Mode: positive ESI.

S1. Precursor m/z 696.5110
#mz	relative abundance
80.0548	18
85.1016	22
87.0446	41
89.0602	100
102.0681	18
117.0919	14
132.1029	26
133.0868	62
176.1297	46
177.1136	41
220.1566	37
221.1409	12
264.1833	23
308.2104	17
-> Small ions: 89.0602 C4H9O2+, 87.0446 C4H7O2+, 85.1016 C6H13+. Often a marker: 89.0602 (polyethylene glycol unit); isomers are possible. Elutes at 601 s.

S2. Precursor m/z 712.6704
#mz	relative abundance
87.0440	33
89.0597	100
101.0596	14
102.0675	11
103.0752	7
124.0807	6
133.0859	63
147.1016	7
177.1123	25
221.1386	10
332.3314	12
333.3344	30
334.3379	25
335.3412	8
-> Small ions: 147.1016 C7H15O3+, 103.0752 C5H11O2+, 101.0596 C5H9O2+, 89.0597 C4H9O2+, 87.0440 C4H7O2+. Often a marker: 89.0597 (polyethylene glycol unit); isomers are possible. Elutes at 585 s.

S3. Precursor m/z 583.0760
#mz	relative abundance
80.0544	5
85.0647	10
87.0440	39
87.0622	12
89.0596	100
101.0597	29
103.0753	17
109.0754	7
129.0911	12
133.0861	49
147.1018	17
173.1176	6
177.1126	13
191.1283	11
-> Small ions: 173.1176 C9H17O3+, 147.1018 C7H15O3+, 129.0911 C7H13O2+, 109.0754 C6H9N2+, 103.0753 C5H11O2+, 101.0597 C5H9O2+, 89.0596 C4H9O2+, 87.0440 C4H7O2+, 85.0647 C5H9O+. Often a marker: 89.0596 (polyethylene glycol unit); isomers are possible. Tentative formulas, best first: C18H24NaO20+ 0.19; C24H23O15S+ 0.15. Elutes at 577 s.

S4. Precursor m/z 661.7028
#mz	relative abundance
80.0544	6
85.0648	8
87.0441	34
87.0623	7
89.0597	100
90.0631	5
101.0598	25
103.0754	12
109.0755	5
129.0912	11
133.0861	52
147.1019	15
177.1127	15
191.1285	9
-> Small ions: 147.1019 C7H15O3+, 129.0912 C7H13O2+, 109.0755 C6H9N2+, 103.0754 C5H11O2+, 101.0598 C5H9O2+, 89.0597 C4H9O2+, 87.0441 C4H7O2+, 85.0648 C5H9O+. Often a marker: 89.0597 (polyethylene glycol unit); isomers are possible. Elutes at 578 s.

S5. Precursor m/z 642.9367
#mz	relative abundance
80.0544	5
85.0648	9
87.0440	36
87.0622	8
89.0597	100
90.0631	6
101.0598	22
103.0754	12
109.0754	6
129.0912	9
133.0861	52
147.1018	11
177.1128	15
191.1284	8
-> Small ions: 147.1018 C7H15O3+, 129.0912 C7H13O2+, 109.0754 C6H9N2+, 103.0754 C5H11O2+, 101.0598 C5H9O2+, 89.0597 C4H9O2+, 87.0440 C4H7O2+, 85.0648 C5H9O+. Often a marker: 89.0597 (polyethylene glycol unit); isomers are possible. Elutes at 570 s.

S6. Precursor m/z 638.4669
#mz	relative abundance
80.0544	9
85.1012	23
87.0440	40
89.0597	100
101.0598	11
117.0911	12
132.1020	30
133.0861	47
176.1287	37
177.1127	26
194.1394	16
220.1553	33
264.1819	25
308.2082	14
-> Small ions: 132.1020 C6H14NO2+, 117.0911 C6H13O2+, 101.0598 C5H9O2+, 89.0597 C4H9O2+, 87.0440 C4H7O2+, 85.1012 C6H13+. Often a marker: 89.0597 (polyethylene glycol unit); isomers are possible. Elutes at 585 s.

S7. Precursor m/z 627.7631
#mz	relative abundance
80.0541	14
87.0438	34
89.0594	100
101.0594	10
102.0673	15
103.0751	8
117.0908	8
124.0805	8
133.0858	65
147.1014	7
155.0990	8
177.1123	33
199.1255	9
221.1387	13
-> Small ions: 147.1014 C7H15O3+, 89.0594 C4H9O2+, 87.0438 C4H7O2+. Often a marker: 89.0594 (polyethylene glycol unit); isomers are possible. Elutes at 579 s.

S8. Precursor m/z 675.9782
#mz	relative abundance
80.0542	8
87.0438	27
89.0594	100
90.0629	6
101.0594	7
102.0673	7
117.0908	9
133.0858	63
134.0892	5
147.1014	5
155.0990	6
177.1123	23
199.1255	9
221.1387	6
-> Small ions: 89.0594 C4H9O2+, 87.0438 C4H7O2+. Often a marker: 89.0594 (polyethylene glycol unit); isomers are possible. Elutes at 596 s.

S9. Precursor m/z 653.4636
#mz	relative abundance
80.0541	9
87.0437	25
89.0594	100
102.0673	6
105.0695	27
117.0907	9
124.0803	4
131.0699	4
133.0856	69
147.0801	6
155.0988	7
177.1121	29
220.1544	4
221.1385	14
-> Small ions: 105.0695 C8H9+, 89.0594 C4H9O2+, 87.0437 C4H7O2+. Often a marker: 89.0594 (polyethylene glycol unit); isomers are possible. Elutes at 601 s.

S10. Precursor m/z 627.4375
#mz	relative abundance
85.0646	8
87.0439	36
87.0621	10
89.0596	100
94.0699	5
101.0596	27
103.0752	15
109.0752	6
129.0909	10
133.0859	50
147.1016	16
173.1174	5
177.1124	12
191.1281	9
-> Small ions: 173.1174 C9H17O3+, 147.1016 C7H15O3+, 129.0909 C7H13O2+, 103.0752 C5H11O2+, 101.0596 C5H9O2+, 89.0596 C4H9O2+, 87.0439 C4H7O2+, 85.0646 C5H9O+. Often a marker: 89.0596 (polyethylene glycol unit); isomers are possible. Elutes at 570 s.

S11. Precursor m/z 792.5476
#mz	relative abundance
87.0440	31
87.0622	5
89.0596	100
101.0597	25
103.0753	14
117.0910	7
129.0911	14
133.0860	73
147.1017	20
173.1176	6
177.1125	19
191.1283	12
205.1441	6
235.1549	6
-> Small ions: 173.1176 C9H17O3+, 147.1017 C7H15O3+, 129.0911 C7H13O2+, 117.0910 C6H13O2+, 103.0753 C5H11O2+, 101.0597 C5H9O2+, 89.0596 C4H9O2+, 87.0440 C4H7O2+. Often a marker: 89.0596 (polyethylene glycol unit); isomers are possible. Elutes at 573 s.

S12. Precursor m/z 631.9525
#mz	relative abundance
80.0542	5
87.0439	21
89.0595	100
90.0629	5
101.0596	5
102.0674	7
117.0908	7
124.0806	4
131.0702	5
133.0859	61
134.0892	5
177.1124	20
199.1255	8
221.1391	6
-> Small ions: 89.0595 C4H9O2+, 87.0439 C4H7O2+. Often a marker: 89.0595 (polyethylene glycol unit); isomers are possible. Elutes at 599 s.

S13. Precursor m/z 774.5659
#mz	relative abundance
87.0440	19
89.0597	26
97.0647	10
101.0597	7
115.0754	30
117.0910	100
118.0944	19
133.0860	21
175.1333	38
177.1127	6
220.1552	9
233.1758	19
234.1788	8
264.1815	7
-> [M+H]+ of C39H80O14; best candidate, uncertain: CC(O)COC(C)COC(C)COC(C)COC(C)COC(C)COC(C)COC(C)COC(C)COC(C)COC(C)COC(C)COC(C)CO. Class: Organooxygen compounds. The selected precursor is its M+1 isotope peak. Elutes at 592 s.

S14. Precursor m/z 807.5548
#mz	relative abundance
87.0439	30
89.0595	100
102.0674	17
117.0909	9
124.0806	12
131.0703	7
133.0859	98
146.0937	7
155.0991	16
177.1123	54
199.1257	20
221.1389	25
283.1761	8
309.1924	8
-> Small ions: 131.0703 C6H11O3+, 117.0909 C6H13O2+, 89.0595 C4H9O2+, 87.0439 C4H7O2+. Often a marker: 89.0595 (polyethylene glycol unit); isomers are possible. Elutes at 594 s.

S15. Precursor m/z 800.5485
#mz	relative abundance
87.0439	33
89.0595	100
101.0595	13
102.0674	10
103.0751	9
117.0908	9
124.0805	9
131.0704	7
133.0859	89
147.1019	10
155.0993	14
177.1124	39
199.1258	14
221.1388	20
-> Small ions: 147.1019 C7H15O3+, 131.0704 C6H11O3+, 89.0595 C4H9O2+, 87.0439 C4H7O2+. Often a marker: 89.0595 (polyethylene glycol unit); isomers are possible. Elutes at 582 s.

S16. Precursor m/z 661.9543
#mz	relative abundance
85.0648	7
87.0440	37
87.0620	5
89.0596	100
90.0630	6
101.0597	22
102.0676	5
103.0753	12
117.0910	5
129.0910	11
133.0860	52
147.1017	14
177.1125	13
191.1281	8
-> Small ions: 147.1017 C7H15O3+, 129.0910 C7H13O2+, 117.0910 C6H13O2+, 103.0753 C5H11O2+, 101.0597 C5H9O2+, 89.0596 C4H9O2+, 87.0440 C4H7O2+, 85.0648 C5H9O+. Often a marker: 89.0596 (polyethylene glycol unit); isomers are possible. Elutes at 578 s.

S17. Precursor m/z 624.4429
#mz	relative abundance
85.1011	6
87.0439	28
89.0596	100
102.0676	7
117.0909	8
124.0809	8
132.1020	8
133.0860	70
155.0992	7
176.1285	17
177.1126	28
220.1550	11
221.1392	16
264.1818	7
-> Small ions: 132.1020 C6H14NO2+, 117.0909 C6H13O2+, 89.0596 C4H9O2+, 87.0439 C4H7O2+, 85.1011 C6H13+. Often a marker: 89.0596 (polyethylene glycol unit); isomers are possible. Elutes at 588 s.

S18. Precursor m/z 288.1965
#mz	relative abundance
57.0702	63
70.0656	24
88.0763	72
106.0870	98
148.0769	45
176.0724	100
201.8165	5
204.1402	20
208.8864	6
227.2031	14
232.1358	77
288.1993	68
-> Small ions: 106.0870 C4H12NO2+, 88.0763 C4H10NO+, 70.0656 C4H8N+, 57.0702 C4H9+. Often a marker: 70.0656 (proline immonium); isomers are possible. Elutes at 592 s.

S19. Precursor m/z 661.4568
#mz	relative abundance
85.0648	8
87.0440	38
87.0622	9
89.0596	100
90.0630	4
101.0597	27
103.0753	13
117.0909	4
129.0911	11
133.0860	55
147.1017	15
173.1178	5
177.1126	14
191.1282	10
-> Small ions: 147.1017 C7H15O3+, 129.0911 C7H13O2+, 103.0753 C5H11O2+, 101.0597 C5H9O2+, 89.0596 C4H9O2+, 87.0440 C4H7O2+, 85.0648 C5H9O+. Often a marker: 89.0596 (polyethylene glycol unit); isomers are possible. Elutes at 577 s.

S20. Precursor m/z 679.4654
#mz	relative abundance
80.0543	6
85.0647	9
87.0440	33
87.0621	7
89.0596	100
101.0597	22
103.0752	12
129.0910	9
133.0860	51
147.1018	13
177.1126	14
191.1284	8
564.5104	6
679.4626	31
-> Small ions: 147.1018 C7H15O3+, 129.0910 C7H13O2+, 103.0752 C5H11O2+, 101.0597 C5H9O2+, 89.0596 C4H9O2+, 87.0440 C4H7O2+, 85.0647 C5H9O+. Often a marker: 89.0596 (polyethylene glycol unit); isomers are possible. Tentative formulas, best first: C36H63N4O8+ 0.28. Elutes at 590 s.

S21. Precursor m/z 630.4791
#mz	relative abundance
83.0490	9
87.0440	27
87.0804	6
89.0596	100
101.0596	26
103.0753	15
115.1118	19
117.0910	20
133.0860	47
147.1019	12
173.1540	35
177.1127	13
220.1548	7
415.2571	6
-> Ion C31H68NO11+, likely [M+NH4]+ of C31H64O11; structure open. Elutes at 593 s.
Peak formulas, by exact mass: 83.0490: C5H7O+ | 87.0440: C4H7O2+ | 87.0804: C5H11O+ | 89.0596: C4H9O2+ | 101.0596: C5H9O2+ | 103.0753: C5H11O2+ | 115.1118: C7H15O+ | 117.0910: C6H13O2+ | 147.1019: C7H15O3+ | 173.1540: C10H21O2+ | 177.1127: C8H17O4+ | 220.1548: C10H22NO4+

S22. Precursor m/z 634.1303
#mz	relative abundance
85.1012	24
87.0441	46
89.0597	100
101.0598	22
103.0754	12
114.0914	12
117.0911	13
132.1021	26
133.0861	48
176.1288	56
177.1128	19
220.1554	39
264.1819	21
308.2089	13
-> Small ions: 132.1021 C6H14NO2+, 117.0911 C6H13O2+, 114.0914 C6H12NO+, 103.0754 C5H11O2+, 101.0598 C5H9O2+, 89.0597 C4H9O2+, 87.0441 C4H7O2+, 85.1012 C6H13+. Often a marker: 89.0597 (polyethylene glycol unit); isomers are possible. Elutes at 580 s.

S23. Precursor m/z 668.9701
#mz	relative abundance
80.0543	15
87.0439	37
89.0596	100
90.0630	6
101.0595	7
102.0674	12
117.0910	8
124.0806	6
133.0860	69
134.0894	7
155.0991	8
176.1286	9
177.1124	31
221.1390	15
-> Small ions: 117.0910 C6H13O2+, 89.0596 C4H9O2+, 87.0439 C4H7O2+. Often a marker: 89.0596 (polyethylene glycol unit); isomers are possible. Elutes at 586 s.

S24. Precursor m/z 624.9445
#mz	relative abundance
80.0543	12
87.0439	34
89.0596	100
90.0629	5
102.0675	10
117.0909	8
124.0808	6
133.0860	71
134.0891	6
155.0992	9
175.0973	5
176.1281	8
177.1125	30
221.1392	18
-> Small ions: 117.0909 C6H13O2+, 89.0596 C4H9O2+, 87.0439 C4H7O2+. Often a marker: 89.0596 (polyethylene glycol unit); isomers are possible. Elutes at 587 s.

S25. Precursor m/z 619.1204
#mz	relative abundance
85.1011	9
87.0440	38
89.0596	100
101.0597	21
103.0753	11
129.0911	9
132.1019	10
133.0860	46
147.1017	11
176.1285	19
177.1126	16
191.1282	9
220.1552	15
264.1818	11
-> Small ions: 147.1017 C7H15O3+, 132.1019 C6H14NO2+, 129.0911 C7H13O2+, 103.0753 C5H11O2+, 101.0597 C5H9O2+, 89.0596 C4H9O2+, 87.0440 C4H7O2+, 85.1011 C6H13+. Often a marker: 89.0596 (polyethylene glycol unit); isomers are possible. Tentative formulas, best first: C30H23N2O13+ 0.33. Elutes at 580 s.

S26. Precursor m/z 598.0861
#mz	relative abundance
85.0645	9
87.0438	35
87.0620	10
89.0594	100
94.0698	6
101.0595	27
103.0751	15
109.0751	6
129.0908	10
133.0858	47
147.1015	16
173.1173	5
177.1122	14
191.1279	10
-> Small ions: 147.1015 C7H15O3+, 89.0594 C4H9O2+, 87.0438 C4H7O2+. Often a marker: 89.0594 (polyethylene glycol unit); isomers are possible. Tentative formulas, best first: C27H20NO15+ 0.20. Elutes at 574 s.

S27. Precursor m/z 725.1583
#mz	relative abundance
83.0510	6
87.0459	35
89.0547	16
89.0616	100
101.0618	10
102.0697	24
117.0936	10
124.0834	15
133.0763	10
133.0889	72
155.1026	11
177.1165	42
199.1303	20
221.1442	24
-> Unassigned. Elutes at 599 s.

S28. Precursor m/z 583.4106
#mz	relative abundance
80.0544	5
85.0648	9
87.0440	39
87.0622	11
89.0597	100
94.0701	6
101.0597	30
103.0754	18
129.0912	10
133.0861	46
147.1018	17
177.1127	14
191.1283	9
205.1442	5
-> [M+H]+ of C30H54N4O7; a weak lead is Bisu-14, O=C1CCCCCCCCCCCCC(=O)N(O)CCCCCNC(=O)CCC(=O)N(O)CCCCCNC(=O)C1 or something close to it. This scan alone may not settle the call. Elutes at 577 s.
Chance of each structure: tenacibactin H, CC(C)CCCCCCCCC(=O)N(O)CCCCCNC(=O)CCC(=O)N(O)CCCCCNC(=O)CCC(=O)O as [M+H-H2O]+ 19% | Bisu-14, O=C1CCCCCCCCCCCCC(=O)N(O)CCCCCNC(=O)CCC(=O)N(O)CCCCCNC(=O)C1 as [M+H]+ 9% | none of these 72%
Peak formulas, by exact mass: 85.0648: C5H9O+ | 87.0440: C4H7O2+ | 101.0597: C5H9O2+ | 103.0754: C5H11O2+ | 129.0912: C7H13O2+ | 147.1018: C7H15O3+

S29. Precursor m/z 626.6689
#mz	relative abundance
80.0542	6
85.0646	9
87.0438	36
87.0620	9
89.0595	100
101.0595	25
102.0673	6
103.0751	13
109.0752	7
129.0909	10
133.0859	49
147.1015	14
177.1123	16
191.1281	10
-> Small ions: 147.1015 C7H15O3+, 129.0909 C7H13O2+, 89.0595 C4H9O2+, 87.0438 C4H7O2+. Often a marker: 89.0595 (polyethylene glycol unit); isomers are possible. Elutes at 573 s.

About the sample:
Organism: Escherichia coli
Acquired on: Orbitrap ID-X
Extract: XAD resin
Method: Orbitrap ID-X LC-MS/MS
Title: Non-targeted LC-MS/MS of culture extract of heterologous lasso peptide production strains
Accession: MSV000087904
